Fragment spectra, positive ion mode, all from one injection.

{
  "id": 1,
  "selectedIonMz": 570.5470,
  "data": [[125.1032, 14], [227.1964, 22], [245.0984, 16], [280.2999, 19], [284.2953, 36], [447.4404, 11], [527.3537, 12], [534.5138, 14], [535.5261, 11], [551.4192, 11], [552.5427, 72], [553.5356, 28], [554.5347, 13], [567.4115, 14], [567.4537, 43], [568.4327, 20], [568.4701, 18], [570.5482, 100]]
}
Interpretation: The ion is C35H72NO4+. A better scan would help confirm this. RT = 9.6 min

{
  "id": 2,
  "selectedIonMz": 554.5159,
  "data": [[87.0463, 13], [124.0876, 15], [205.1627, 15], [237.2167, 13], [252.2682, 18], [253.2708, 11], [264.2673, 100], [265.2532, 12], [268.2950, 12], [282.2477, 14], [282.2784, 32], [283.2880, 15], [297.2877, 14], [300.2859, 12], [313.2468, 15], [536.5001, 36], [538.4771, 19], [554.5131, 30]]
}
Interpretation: Fragment formulas: 536.5001 C34H66NO3+, 282.2784 C18H36NO+, 264.2673 C18H34N+. Ion formula probably C34H68NO4+. RT = 9.5 min

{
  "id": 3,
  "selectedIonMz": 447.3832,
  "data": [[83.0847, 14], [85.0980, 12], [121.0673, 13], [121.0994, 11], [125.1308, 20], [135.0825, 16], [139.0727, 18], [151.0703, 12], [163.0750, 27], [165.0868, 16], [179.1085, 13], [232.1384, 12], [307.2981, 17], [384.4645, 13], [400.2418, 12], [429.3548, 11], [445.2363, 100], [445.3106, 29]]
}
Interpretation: Main product ions: 307.2981 C21H39O+, 163.0750 C10H11O2+. Ion formula probably C29H51O3+. Much of the strong signal is not assigned to this ion. RT = 9.5 min

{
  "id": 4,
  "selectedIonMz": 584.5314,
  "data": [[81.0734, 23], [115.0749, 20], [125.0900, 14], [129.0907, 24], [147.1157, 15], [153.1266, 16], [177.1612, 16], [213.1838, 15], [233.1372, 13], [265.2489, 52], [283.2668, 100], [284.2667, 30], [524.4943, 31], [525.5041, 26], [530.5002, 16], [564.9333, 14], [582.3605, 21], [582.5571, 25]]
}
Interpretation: Precursor loses 3 H2O to 530.5002. Ion formula probably C36H71O5+. What was isolated is the M+1 isotope of that ion. RT = 9.6 min

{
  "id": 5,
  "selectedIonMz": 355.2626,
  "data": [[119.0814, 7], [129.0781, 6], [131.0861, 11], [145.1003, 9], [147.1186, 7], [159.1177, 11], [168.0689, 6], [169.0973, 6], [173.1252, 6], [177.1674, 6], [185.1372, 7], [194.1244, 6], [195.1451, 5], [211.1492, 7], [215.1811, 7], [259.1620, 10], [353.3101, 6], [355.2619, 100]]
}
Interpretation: Assigned ions: 145.1003 C11H13+, 131.0861 C10H11+. Ion formula probably C24H35O2+. RT = 9.4 min

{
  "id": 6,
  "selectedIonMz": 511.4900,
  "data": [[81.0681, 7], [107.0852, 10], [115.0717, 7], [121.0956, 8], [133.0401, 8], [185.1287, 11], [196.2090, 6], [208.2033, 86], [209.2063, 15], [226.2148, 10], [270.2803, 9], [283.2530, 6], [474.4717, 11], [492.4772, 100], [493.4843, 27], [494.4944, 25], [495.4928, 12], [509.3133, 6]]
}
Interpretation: Ion formula probably C32H64NO3+. What was isolated is the M+1 isotope of that ion. RT = 9.3 min

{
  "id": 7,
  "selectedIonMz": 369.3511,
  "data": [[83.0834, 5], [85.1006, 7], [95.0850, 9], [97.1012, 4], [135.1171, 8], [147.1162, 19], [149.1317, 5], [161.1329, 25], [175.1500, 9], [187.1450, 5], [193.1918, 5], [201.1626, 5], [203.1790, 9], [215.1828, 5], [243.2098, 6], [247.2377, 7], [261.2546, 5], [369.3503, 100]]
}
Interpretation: Assigned ions: 203.1790 C15H23+, 161.1329 C12H17+, 147.1162 C11H15+. [M+H-H2O]+ of C27H46O; a weak lead is Cholesterol, CC(C)CCCC(C)C1CCC2C3CC=C4CC(O)CCC4(C)C3CCC12C or something close to it. RT = 9.6 min.
Chance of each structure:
  0.10 Cholesterol, CC(C)CCCC(C)C1CCC2C3CC=C4CC(O)CCC4(C)C3CCC12C as [M+H-H2O]+
  0.05 CC(C)CCCC(C)C1CCC2C3CC(O)C4=CCCCC4(C)C3CCC12C as [M+H-H2O]+
  0.04 9,10-seco-5,7,10(19)-cholestatriene, C=C1CCCCC1=CC=C1CCCC2(C)C1CCC2C(C)CCCC(C)C as [M+H]+
  0.03 CC(C)CCCC(C)C1CCC2C3C(O)CC4=CCCCC4(C)C3CCC12C as [M+H-H2O]+
  0.78 not listed

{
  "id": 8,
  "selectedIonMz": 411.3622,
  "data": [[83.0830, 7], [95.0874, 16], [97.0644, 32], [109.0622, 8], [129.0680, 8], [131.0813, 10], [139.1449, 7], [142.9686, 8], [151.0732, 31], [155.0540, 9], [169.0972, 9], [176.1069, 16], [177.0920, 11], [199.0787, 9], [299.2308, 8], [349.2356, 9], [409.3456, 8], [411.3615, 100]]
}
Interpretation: Ion formula probably C29H47O+. RT = 9.4 min

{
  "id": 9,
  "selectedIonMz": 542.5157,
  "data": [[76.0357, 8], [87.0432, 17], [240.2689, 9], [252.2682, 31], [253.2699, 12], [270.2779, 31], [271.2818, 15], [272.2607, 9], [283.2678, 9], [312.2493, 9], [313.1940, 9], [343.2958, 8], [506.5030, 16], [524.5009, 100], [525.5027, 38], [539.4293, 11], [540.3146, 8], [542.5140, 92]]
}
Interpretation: Main product ions: 524.5009 C33H66NO3+, 270.2779 C17H36NO+, 252.2682 C17H34N+. Probably Cer 33:0;O3, C33H67NO4, as [M+H]+. RT = 9.4 min

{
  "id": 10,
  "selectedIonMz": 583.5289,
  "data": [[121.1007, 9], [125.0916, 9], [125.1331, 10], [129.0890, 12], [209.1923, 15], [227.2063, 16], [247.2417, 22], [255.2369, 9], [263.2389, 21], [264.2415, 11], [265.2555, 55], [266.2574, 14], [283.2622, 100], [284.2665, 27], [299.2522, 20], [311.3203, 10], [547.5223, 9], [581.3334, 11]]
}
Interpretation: Fragment formulas: 283.2622 C18H35O2+, 247.2417 C18H31+, 125.1331 C9H17+. The ion is C36H71O5+. Much of the strong signal is not assigned to this ion. RT = 9.5 min

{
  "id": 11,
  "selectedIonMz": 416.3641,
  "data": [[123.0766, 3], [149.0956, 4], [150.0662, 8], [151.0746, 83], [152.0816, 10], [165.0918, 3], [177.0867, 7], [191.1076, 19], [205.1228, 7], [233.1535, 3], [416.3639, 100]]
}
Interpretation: Formula candidates: C26H46N3O+, score 0.16. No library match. RT = 9.4 min

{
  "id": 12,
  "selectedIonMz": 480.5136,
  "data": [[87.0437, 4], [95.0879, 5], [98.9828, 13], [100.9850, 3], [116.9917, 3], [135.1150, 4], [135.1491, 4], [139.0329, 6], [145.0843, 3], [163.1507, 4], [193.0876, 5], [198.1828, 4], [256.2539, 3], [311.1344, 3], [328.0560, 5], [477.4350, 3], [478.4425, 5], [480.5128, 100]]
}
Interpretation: Ion formula probably C32H66NO+. A better scan would help confirm this. RT = 9.4 min

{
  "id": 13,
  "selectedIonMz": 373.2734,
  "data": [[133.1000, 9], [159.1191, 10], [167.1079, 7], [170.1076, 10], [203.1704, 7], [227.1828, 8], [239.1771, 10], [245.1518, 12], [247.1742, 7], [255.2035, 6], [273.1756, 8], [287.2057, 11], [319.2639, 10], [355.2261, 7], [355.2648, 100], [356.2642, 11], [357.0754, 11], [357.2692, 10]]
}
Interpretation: Peaks explained: 319.2639 C21H35O2+, 245.1518 C16H21O2+, 133.1000 C10H13+. The ion is C24H37O3+. RT = 9.4 min

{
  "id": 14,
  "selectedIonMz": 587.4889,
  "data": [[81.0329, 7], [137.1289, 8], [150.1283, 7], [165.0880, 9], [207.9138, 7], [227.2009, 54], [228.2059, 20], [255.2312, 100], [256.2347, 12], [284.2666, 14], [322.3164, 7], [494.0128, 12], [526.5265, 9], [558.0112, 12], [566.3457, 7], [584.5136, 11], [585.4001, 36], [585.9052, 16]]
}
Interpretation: Ion formula probably C34H67O7+. RT = 9.6 min

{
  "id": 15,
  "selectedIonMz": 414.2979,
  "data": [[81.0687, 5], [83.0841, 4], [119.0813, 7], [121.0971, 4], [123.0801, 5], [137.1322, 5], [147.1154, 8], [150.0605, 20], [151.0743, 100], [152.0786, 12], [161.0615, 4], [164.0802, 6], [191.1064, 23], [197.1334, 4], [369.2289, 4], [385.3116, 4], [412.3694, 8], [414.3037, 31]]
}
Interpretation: The ion is C26H40NO3+. A better scan would help confirm this. RT = 9.5 min

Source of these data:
Source: Homo sapiens
Instrument: maXis impact HD
This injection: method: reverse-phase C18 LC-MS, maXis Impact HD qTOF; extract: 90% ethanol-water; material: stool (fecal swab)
Project: American Gut Phase 1 - Metabolomics
Repository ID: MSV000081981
